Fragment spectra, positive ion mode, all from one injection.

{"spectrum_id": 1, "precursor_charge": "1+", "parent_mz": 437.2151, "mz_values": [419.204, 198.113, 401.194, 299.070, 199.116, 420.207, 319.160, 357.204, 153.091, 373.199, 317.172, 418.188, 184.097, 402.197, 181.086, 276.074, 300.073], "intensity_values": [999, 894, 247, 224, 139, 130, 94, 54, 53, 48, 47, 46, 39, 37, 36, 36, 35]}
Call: Precursor loses H2O to 419.204, 2 H2O to 401.194. Elutes at 239 s.

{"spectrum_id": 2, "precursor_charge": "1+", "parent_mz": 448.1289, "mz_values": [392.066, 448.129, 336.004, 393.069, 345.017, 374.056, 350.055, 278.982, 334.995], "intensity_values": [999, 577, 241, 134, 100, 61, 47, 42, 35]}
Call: Likely metal adduct ion. Elutes at 247 s.

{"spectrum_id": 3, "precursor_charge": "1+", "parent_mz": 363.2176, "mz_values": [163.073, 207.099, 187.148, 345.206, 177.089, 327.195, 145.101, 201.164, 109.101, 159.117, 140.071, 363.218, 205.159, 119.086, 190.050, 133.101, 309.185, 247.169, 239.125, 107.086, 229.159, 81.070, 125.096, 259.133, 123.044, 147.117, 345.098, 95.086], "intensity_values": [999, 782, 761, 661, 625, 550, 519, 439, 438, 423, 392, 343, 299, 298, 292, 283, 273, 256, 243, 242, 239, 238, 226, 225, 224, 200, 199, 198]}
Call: Precursor loses 2 H2O to 327.195, C6H10O5 to 201.164. By mass alone: 159.117 C12H15+, 147.117 C11H15+, 145.101 C11H13+, 140.071 C7H10NO2+, 133.101 C10H13+, 125.096 C8H13O+, 123.044 C7H7O2+, 119.086 C9H11+, 109.101 C8H13+, 107.086 C8H11+, 95.086 C7H11+, 81.070 C6H9+. Elutes at 206 s.

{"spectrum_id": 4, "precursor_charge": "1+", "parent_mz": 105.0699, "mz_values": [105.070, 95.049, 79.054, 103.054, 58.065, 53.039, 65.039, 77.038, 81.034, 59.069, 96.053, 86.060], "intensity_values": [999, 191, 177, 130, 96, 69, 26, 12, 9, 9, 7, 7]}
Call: The ion is C8H9+. Elutes at 211 s.

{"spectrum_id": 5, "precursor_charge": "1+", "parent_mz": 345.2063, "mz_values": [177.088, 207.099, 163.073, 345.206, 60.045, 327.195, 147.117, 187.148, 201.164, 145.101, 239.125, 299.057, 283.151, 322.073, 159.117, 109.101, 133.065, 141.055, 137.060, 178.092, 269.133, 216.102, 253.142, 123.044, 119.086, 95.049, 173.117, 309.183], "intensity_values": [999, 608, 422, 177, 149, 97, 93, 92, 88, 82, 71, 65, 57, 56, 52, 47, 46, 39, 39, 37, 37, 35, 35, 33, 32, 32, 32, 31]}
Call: The ion is C21H29O4+. A better scan would help confirm this. Some main peaks are unassigned, so the spectrum may be mixed. Elutes at 240 s.

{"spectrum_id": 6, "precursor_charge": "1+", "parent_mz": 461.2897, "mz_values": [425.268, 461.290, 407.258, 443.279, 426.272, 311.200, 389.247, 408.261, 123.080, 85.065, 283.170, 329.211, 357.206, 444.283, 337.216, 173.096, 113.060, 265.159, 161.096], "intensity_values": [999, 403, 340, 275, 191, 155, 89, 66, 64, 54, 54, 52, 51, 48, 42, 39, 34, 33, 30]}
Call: C27H41O6+; most likely C27H40O6 as [M+H]+. No structure assigned. Likely class: Steroids and steroid derivatives. Elutes at 245 s.
Peak formulas, by exact mass: 85.065: C5H9O+ | 123.080: C8H11O+ | 283.170: C19H23O2+ | 311.200: C21H27O2+ | 329.211: C21H29O3+ | 357.206: C22H29O4+ | 389.247: C27H33O2+ | 407.258: C27H35O3+ | 425.268: C27H37O4+ | 443.279: C27H39O5+ | 461.290: precursor

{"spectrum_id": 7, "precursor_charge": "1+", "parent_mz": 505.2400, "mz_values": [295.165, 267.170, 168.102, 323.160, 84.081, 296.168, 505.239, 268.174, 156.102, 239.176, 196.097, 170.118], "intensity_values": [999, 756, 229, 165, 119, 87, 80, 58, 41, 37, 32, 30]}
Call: Tentative formulas, best first: C23H41N2O6S2+ 0.14. By mass alone: 84.081 C5H10N+. Elutes at 226 s.

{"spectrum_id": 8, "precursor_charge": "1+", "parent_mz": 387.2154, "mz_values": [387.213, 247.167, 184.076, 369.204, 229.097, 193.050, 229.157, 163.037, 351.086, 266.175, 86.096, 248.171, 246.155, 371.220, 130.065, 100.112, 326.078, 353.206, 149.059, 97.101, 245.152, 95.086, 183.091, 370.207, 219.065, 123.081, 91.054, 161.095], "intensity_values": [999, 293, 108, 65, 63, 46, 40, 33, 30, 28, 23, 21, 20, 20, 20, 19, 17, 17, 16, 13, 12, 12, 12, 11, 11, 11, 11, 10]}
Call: Precursor loses H2O to 369.204. By mass alone: 130.065 C9H8N+, 100.112 C6H14N+, 86.096 C5H12N+. Elutes at 242 s.

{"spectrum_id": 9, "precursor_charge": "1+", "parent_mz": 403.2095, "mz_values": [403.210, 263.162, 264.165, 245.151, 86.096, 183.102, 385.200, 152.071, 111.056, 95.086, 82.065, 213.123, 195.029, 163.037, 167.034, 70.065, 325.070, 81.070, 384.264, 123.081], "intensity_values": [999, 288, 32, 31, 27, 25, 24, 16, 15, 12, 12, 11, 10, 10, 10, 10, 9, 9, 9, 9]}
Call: C21H32NaO6+; most likely C21H32O6 as [M+Na]+. No structure assigned. Elutes at 216 s.
Peak formulas, by exact mass: 95.086: C7H11+ | 183.102: C10H15O3+ | 245.151: C14H22NaO2+ | 263.162: C14H24NaO3+ | 385.200: C21H30NaO5+ | 403.210: precursor

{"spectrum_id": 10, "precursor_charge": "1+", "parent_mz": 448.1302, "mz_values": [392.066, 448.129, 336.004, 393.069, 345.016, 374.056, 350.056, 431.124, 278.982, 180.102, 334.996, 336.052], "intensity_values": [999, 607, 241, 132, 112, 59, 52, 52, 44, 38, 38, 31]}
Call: Likely metal adduct ion. Elutes at 237 s.

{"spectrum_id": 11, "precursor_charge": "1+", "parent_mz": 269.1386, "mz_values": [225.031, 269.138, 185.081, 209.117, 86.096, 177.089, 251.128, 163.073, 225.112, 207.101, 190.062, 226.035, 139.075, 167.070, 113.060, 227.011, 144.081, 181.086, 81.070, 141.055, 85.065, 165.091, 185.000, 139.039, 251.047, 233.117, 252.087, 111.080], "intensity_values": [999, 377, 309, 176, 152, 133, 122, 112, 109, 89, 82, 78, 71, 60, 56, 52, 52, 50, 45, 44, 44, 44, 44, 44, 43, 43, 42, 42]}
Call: Reads as calcium adduct ion (CaC8H25N2O5+). Elutes at 226 s.

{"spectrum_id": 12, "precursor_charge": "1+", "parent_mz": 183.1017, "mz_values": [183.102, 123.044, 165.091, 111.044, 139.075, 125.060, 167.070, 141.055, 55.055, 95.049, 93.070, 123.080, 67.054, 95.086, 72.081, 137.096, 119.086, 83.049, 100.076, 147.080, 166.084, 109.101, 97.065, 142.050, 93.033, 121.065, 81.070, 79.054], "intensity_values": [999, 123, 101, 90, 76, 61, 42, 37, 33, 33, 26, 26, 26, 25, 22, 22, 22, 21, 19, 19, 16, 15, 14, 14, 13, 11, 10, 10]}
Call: C10H15O3+; most likely C10H14O3 as [M+H]+. No structure assigned. Elutes at 245 s.
Peak formulas, by exact mass: 55.055: C4H7+ | 67.054: C5H7+ | 79.054: C6H7+ | 81.070: C6H9+ | 83.049: C5H7O+ | 93.033: C6H5O+ | 93.070: C7H9+ | 95.049: C6H7O+ | 95.086: C7H11+ | 97.065: C6H9O+ | 109.101: C8H13+ | 111.044: C6H7O2+ | 119.086: C9H11+ | 121.065: C8H9O+ | 123.044: C7H7O2+ | 123.080: C8H11O+ | 125.060: C7H9O2+ | 137.096: C9H13O+ | 139.075: C8H11O2+ | 141.055: C7H9O3+ | 147.080: C10H11O+ | 165.091: C10H13O2+ | 167.070: C9H11O3+ | 183.102: precursor

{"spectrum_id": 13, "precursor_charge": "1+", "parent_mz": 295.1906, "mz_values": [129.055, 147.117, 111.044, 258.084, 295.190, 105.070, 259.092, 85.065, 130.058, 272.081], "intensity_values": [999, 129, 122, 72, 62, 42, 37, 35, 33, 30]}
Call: C17H27O4+; most likely C17H26O4 as [M+H]+. No structure assigned. Elutes at 238 s.
Peak formulas, by exact mass: 105.070: C8H9+ | 111.044: C6H7O2+ | 129.055: C6H9O3+ | 147.117: C11H15+ | 295.190: precursor

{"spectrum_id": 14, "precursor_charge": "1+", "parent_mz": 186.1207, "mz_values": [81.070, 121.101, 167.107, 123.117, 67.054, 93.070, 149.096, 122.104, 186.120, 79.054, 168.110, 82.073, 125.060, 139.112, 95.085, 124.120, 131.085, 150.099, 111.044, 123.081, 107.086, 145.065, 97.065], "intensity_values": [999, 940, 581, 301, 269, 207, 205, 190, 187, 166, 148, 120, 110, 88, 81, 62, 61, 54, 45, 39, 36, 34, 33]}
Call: C10H17O3+; most likely C10H16O3 as [M+H]+. No structure assigned. The selected precursor is its M+1 isotope peak. Elutes at 229 s.

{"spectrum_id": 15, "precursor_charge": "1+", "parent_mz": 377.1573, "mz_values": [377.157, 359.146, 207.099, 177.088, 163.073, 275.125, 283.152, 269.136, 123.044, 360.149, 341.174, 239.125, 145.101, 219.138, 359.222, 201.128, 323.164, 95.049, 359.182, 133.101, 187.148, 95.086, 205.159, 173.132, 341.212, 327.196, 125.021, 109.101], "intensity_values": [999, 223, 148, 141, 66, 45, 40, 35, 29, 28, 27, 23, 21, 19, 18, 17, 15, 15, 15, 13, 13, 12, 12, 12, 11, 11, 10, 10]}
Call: C18H26NaO7+; most likely C18H26O7 as [M+Na]+. No structure assigned. Elutes at 233 s.
Peak formulas, by exact mass: 95.049: C6H7O+ | 95.086: C7H11+ | 109.101: C8H13+ | 123.044: C7H7O2+ | 125.021: C4H6NaO3+ | 133.101: C10H13+ | 145.101: C11H13+ | 163.073: C8H12NaO2+ | 173.132: C13H17+ | 177.088: C9H14NaO2+ | 187.148: C14H19+ | 201.128: C14H17O+ | 205.159: C14H21O+ | 207.099: C10H16NaO3+ | 219.138: C14H19O2+ | 239.125: C11H20NaO4+ | 269.136: C12H22NaO5+ | 275.125: C14H20NaO4+ | 359.146: C18H24NaO6+ | 377.157: precursor

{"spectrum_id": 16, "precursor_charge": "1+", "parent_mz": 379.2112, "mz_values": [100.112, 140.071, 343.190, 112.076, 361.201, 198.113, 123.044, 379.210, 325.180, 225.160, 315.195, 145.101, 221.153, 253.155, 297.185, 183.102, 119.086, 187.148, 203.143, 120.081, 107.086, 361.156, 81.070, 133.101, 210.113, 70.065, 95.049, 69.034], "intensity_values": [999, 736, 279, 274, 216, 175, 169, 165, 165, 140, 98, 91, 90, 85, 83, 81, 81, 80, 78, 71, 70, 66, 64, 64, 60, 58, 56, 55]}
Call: Ion formula probably C21H31O6+. Some main peaks are unassigned, so the spectrum may be mixed. Elutes at 239 s.

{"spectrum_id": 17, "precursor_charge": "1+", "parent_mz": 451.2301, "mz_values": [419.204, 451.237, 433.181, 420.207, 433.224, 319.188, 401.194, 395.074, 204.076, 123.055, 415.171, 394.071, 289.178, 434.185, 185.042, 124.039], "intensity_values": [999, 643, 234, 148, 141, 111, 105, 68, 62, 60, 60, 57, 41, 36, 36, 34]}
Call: Precursor loses CH4O to 419.204, C5H8O4 to 319.188. By mass alone: 123.055 C6H7N2O+. Elutes at 253 s.

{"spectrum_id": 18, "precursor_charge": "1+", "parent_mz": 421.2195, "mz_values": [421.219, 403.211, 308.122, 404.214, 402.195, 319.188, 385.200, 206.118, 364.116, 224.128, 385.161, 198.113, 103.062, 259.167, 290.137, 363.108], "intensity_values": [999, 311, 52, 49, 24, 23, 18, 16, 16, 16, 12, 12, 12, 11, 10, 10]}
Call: C21H34NaO7+; most likely C21H34O7 as [M+Na]+. No structure assigned. Elutes at 234 s.

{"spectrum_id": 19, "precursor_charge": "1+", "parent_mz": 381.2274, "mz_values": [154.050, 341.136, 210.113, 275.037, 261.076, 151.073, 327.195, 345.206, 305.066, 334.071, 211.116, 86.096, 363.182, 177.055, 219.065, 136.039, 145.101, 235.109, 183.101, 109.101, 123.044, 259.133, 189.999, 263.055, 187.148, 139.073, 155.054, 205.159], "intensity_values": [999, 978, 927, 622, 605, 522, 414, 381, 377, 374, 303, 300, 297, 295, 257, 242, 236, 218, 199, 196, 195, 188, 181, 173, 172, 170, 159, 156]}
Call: Precursor loses 2 H2O to 345.206, 3 H2O to 327.195. By mass alone: 154.050 C7H8NO3+, 145.101 C11H13+, 123.044 C7H7O2+, 109.101 C8H13+, 86.096 C5H12N+. Elutes at 215 s.

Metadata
Acquired on: Q Exactive
Preparation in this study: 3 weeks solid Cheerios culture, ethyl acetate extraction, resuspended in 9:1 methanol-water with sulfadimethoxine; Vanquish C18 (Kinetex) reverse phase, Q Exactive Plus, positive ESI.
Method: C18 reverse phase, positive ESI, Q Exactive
Run type: pooled QC
Dataset: Chemical and Genetic Fungal Diversity
